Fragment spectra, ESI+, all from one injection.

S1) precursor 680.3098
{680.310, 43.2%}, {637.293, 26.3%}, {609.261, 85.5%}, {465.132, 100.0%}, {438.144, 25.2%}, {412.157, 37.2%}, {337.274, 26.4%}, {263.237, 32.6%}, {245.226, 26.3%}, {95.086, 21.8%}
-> By mass alone: 95.086 C7H11+. Formula candidates: C41H43N3NaO5+ 0.10. Retention 367 s.

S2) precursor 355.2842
{337.274, 60.3%} <C21H37O3+ loss of H2O>, {263.237, 100.0%} <C18H31O+ loss of C3H8O3>, {245.226, 85.1%} <C18H29+ loss of C3H10O4>, {123.117, 40.8%} <C9H15+>, {121.101, 41.1%}, {109.101, 65.1%} <C8H13+>, {95.086, 90.0%} <C7H11+>, {81.070, 83.3%} <C6H9+>, {69.070, 33.1%} <C5H9+>, {67.054, 48.0%} <C5H7+>
-> Ion C21H39O4+, likely [M+H]+ of C21H38O4; structure open. Retention 368 s.

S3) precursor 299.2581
{282.279, 100.0%}, {252.269, 13.3%}, {109.101, 11.6%} <C8H13+ loss of C10H22O3>, {97.101, 13.9%} <C7H13+>, {95.086, 20.6%} <C7H11+>, {83.086, 15.9%} <C6H11+>, {81.070, 21.4%} <C6H9+>, {71.086, 18.1%} <C5H11+>, {69.070, 14.4%} <C5H9+>, {57.070, 15.9%} <C4H9+>
-> Ion C18H35O3+, likely [M+H]+ of C18H34O3; structure open. Retention 369 s.
Possible structures for C18H34O3 [M+H]+ (probability): FA 18:1+1O, CCCCCCCCC1OC1CCCCCCCC(=O)O: 0.08; other: 0.92

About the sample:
Organism: Alternaria
Acquired on: Q Exactive
Method: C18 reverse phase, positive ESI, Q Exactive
Extract: ethyl acetate
Time: 3 weeks
Material: fungal culture extract
Title: Chemical and Genetic Fungal Diversity
MassIVE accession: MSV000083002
